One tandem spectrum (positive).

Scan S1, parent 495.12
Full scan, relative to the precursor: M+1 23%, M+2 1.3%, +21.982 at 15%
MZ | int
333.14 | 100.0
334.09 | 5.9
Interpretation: The ion is C22H23O13+. A better scan would help confirm this. Eluted at 36.4 min. Energy setting: 35.

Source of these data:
Study organism: Lotus japonicus
Acquired on: LTQ-FT (Thermo Fisher Scientific)
Sample metadata: tissue: flower; ecotype: B-129; organism: Lotus japonicus
Study: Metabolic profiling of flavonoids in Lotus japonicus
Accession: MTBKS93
